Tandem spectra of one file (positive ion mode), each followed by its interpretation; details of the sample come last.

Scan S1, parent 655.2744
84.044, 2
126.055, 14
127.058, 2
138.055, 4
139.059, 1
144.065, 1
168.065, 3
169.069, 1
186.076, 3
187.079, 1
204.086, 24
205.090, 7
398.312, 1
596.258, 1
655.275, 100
Small ions: 168.065 C8H10NO3+, 138.055 C7H8NO2+, 126.055 C6H8NO2+, 84.044 C4H6NO+. No confident formula. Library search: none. RT = 808 s

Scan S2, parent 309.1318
107.085, 20 (C8H11+)
109.101, 20 (C8H13+)
145.101, 20 (C11H13+)
147.117, 25 (C11H15+)
161.132, 25 (C12H17+)
195.101, 22 (C11H15O3+)
197.080, 39 (C10H13O4+)
199.075, 36 (C13H11O2+)
201.163, 41
213.163, 22
215.178, 50
217.085, 47 (C13H13O3+)
227.070, 21 (C14H11O3+)
227.179, 20
231.101, 85 (C14H15O3+)
249.112, 19 (C14H17O4+)
259.096, 49 (C15H15O4+)
263.127, 61 (C15H19O4+)
273.112, 18 (C16H17O4+)
277.107, 33 (C15H17O5+)
291.122, 100 (C16H19O5+)
309.135, 50 (precursor)
Likely formula C16H20O6 ([M+H]+, ion C16H21O6+). RT = 808 s

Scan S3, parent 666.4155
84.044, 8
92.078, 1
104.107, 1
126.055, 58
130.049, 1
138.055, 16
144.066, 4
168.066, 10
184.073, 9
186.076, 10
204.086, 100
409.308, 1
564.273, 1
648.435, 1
Small ions: 168.066 C8H10NO3+, 138.055 C7H8NO2+, 126.055 C6H8NO2+, 84.044 C4H6NO+. Candidate ion formulas, none certain: C43H56NO5+ (87% of fragment height). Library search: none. RT = 808 s

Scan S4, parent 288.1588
57.070, 3
69.070, 1
70.065, 1
71.085, 2
84.081, 3 (C5H10N+)
85.101, 1
86.096, 2
88.076, 6 (C4H10NO+)
106.086, 14 (C4H12NO2+)
112.076, 4 (C6H10NO+)
116.070, 1
137.060, 10 (C8H9O2+)
175.075, 2
203.070, 77 (C12H11O3+)
228.142, 1
252.183, 1
270.193, 2
270.278, 1
288.159, 100 (precursor)
[M+H]+ of C17H21NO3; probably Feruperin, COc1cc(C=CC=CC(=O)N2CCCCC2)ccc1O or a near isomer. Class: Phenols. RT = 809 s.
Chance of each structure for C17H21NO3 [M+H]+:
Feruperin, COc1cc(C=CC=CC(=O)N2CCCCC2)ccc1O, p=0.37
COc1ccc(C=CC=CC(=O)N2CCCCC2)cc1O (in silico), p=0.03
none of these, p=0.60

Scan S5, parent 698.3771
60.045, 8 (C2H6NO+)
84.044, 5 (C4H6NO+)
92.077, 1
92.082, 1
96.044, 3
98.060, 2
108.044, 2
109.028, 1
126.055, 34 (C6H8NO2+)
127.039, 2
138.055, 24 (C7H8NO2+)
144.065, 24 (C6H10NO3+)
165.090, 2
168.066, 12 (C8H10NO3+)
184.073, 11 (C9H12O4+•)
186.076, 61 (C8H12NO4+)
204.086, 100 (C8H14NO5+)
680.367, 1
Ion formula probably C35H56NO13+. RT = 809 s

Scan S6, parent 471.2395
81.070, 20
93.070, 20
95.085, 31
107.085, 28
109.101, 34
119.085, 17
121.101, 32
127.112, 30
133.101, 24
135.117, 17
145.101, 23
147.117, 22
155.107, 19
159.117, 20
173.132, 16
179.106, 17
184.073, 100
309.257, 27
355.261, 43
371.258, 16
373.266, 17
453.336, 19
Small ions: 173.132 C13H17+, 159.117 C12H15+, 155.107 C9H15O2+, 147.117 C11H15+, 145.101 C11H13+, 135.117 C10H15+, 133.101 C10H13+, 127.112 C8H15O+, 121.101 C9H13+, 119.085 C9H11+, 109.101 C8H13+, 107.085 C8H11+, 95.085 C7H11+, 93.070 C7H9+, 81.070 C6H9+. No confident formula. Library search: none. RT = 809 s

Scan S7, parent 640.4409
84.044, 6 (C4H6NO+)
126.055, 48 (C6H8NO2+)
138.055, 16 (C7H8NO2+)
144.065, 3
168.065, 12 (C8H10NO3+)
184.073, 1
186.076, 14 (C8H12NO4+)
204.086, 100 (C8H14NO5+)
222.097, 2
383.330, 7 (C27H43O+)
401.341, 3
Likely formula C35H61NO9 ([M+H]+, ion C35H62NO9+). Class: Steroids and steroid derivatives. RT = 810 s

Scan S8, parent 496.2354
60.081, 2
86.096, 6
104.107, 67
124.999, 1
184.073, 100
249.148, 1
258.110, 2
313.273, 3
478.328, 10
Candidate ion formulas, none certain: C25H38NO7S+ (86% of fragment height). If C25H38NO7S+: main product ions: 104.107 C5H14NO+, 86.096 C5H12N+. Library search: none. RT = 811 s

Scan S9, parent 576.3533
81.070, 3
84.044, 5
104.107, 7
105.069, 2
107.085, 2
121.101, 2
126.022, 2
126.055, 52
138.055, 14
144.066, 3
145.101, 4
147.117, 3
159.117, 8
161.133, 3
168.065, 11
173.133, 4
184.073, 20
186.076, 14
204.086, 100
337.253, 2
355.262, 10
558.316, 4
Small ions: 168.065 C8H10NO3+, 159.117 C12H15+, 138.055 C7H8NO2+, 126.055 C6H8NO2+, 104.107 C5H14NO+, 84.044 C4H6NO+. Candidate ion formulas, none certain: C32H50NO8+ (98% of fragment height). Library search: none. RT = 811 s

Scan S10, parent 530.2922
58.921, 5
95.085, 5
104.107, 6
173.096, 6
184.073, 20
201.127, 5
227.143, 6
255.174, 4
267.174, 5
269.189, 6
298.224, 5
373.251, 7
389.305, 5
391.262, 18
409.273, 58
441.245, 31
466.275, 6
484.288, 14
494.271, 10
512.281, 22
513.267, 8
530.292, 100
Losses from the precursor: NH3 to 513.267, H2O to 512.281, 2 H2O to 494.271, CH2O2 to 484.288. Candidate ion formulas, none certain: C30H44NO5S+ (93% of fragment height). If C30H44NO5S+: main product ions: 513.267 C30H41O5S+, 512.281 C30H42NO4S+, 494.271 C30H40NO3S+, 484.288 C29H42NO3S+, 441.245 C27H37O3S+, 409.273 C27H37O3+, 391.262 C27H35O2+, 389.305 C25H41O3+, 373.251 C27H33O+, 269.189 C19H25O+, 267.174 C19H23O+, 255.174 C18H23O+, 227.143 C16H19O+, 201.127 C14H17O+, 173.096 C12H13O+, 104.107 C5H14NO+, 95.085 C7H11+. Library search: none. RT = 812 s

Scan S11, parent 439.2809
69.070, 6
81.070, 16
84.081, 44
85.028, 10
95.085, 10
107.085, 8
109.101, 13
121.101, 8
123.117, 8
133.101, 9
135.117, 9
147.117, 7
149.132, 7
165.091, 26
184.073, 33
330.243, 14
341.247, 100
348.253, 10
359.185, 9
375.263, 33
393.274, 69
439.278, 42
Small ions: 149.132 C11H17+, 147.117 C11H15+, 135.117 C10H15+, 133.101 C10H13+, 123.117 C9H15+, 121.101 C9H13+, 109.101 C8H13+, 107.085 C8H11+, 95.085 C7H11+, 85.028 C4H5O2+, 84.081 C5H10N+, 81.070 C6H9+, 69.070 C5H9+. Possible markers: 84.081 (lysine or pipecolate immonium). Candidate ion formulas, none certain: C23H39N2O6+ (85% of fragment height). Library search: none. RT = 812 s

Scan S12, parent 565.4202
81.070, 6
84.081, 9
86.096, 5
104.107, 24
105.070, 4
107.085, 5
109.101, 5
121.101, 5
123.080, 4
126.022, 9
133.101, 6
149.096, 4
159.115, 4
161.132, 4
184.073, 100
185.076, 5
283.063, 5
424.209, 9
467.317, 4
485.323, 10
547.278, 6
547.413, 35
Small ions: 133.101 C10H13+, 121.101 C9H13+, 109.101 C8H13+, 107.085 C8H11+, 104.107 C5H14NO+, 84.081 C5H10N+, 81.070 C6H9+. Possible markers: 104.107 (choline). No confident formula. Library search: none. RT = 812 s

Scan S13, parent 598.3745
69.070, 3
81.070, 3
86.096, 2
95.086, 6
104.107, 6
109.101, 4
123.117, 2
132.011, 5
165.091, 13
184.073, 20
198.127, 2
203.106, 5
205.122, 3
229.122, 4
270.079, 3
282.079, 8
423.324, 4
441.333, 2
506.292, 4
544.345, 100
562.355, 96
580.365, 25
Losses from the precursor: H2O to 580.365, 2 H2O to 562.355. Small ions: 165.091 C10H13O2+, 104.107 C5H14NO+, 95.086 C7H11+. No confident formula. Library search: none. RT = 813 s

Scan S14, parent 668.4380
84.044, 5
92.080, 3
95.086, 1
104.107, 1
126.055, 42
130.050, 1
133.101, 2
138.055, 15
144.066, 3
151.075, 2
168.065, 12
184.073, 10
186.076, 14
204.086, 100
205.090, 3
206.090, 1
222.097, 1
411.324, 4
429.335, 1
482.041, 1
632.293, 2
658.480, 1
Small ions: 168.065 C8H10NO3+, 138.055 C7H8NO2+, 126.055 C6H8NO2+, 84.044 C4H6NO+. Candidate ion formulas, none certain: C36H62NO10+ (89% of fragment height). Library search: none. RT = 815 s

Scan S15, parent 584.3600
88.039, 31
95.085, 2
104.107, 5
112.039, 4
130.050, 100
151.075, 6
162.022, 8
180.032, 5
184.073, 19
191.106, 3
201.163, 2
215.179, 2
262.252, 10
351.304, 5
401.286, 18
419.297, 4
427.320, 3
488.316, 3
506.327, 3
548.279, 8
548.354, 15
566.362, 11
Candidate ion formulas, none certain: C31H54NO7S+ (84% of fragment height). Top candidate: [M+H]+ of C31H53NO7S. If C31H54NO7S+: assigned ions: 401.286 C26H41OS+, 351.304 C26H39+, 262.252 C18H32N+, 180.032 C5H10NO4S+, 162.022 C5H8NO3S+, 151.075 C9H11O2+, 130.050 C5H8NO3+, 104.107 C5H14NO+, 88.039 C3H6NO2+. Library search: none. RT = 815 s

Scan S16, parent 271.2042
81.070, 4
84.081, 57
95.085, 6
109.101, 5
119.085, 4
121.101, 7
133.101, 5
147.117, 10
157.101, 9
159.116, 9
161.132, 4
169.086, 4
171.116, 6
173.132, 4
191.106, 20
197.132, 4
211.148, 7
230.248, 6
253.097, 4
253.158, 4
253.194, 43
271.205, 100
Losses from the precursor: H2O to 253.194. Small ions: 173.132 C13H17+, 171.116 C13H15+, 161.132 C12H17+, 159.116 C12H15+, 157.101 C12H13+, 147.117 C11H15+, 133.101 C10H13+, 121.101 C9H13+, 119.085 C9H11+, 109.101 C8H13+, 95.085 C7H11+, 81.070 C6H9+. No confident formula. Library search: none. RT = 815 s

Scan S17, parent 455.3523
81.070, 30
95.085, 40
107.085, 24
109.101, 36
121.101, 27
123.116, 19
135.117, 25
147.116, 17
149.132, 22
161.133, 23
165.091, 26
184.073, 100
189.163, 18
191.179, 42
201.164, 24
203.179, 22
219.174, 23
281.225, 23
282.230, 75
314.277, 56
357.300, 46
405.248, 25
Small ions: 161.133 C12H17+, 149.132 C11H17+, 147.116 C11H15+, 135.117 C10H15+, 123.116 C9H15+, 121.101 C9H13+, 109.101 C8H13+, 107.085 C8H11+, 95.085 C7H11+, 81.070 C6H9+. No confident formula. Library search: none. RT = 816 s

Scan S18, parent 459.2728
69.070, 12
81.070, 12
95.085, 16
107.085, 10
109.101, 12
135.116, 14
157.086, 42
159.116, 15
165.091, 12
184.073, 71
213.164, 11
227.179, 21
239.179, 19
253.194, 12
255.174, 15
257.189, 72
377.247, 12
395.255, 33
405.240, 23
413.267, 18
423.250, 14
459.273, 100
Losses from the precursor: CH2O2 to 413.267, 3 H2O to 405.240. Small ions: 159.116 C12H15+, 157.086 C8H13O3+, 135.116 C10H15+, 109.101 C8H13+, 107.085 C8H11+, 95.085 C7H11+, 81.070 C6H9+, 69.070 C5H9+. No confident formula. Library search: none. RT = 816 s

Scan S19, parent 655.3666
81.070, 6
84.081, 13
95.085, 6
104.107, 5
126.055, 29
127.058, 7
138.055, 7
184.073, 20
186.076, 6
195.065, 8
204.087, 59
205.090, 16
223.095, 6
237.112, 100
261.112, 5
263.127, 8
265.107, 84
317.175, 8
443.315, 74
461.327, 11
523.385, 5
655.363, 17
Small ions: 138.055 C7H8NO2+, 126.055 C6H8NO2+, 95.085 C7H11+, 84.081 C5H10N+, 81.070 C6H9+. No confident formula. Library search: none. RT = 817 s

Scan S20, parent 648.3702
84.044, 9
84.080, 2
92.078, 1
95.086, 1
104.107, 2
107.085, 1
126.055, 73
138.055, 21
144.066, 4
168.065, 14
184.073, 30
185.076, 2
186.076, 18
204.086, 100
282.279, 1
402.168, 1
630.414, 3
Small ions: 168.065 C8H10NO3+, 138.055 C7H8NO2+, 126.055 C6H8NO2+, 84.044 C4H6NO+. Candidate ion formulas, none certain: C33H55NNaO10+ (90% of fragment height). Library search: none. RT = 818 s

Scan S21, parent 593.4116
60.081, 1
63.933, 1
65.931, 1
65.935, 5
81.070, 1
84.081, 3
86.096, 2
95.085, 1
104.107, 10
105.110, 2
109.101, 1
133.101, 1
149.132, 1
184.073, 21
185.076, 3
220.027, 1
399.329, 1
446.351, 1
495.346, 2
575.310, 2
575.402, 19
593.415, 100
Losses from the precursor: H2O to 575.402. Small ions: 104.107 C5H14NO+, 86.096 C5H12N+, 84.081 C5H10N+. Possible markers: 104.107 (choline). Candidate ion formulas, none certain: C31H58N2NaO7+ (75% of fragment height). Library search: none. RT = 818 s

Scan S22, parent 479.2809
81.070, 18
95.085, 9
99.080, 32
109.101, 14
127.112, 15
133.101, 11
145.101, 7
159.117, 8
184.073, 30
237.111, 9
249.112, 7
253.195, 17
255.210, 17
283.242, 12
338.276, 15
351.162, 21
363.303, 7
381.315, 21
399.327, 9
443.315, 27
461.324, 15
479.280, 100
Small ions: 159.117 C12H15+, 145.101 C11H13+, 133.101 C10H13+, 127.112 C8H15O+, 109.101 C8H13+, 99.080 C6H11O+, 95.085 C7H11+, 81.070 C6H9+. No confident formula. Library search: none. RT = 818 s

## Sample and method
Species: Homo sapiens
Method: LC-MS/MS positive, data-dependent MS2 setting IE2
Material: meconium
Study: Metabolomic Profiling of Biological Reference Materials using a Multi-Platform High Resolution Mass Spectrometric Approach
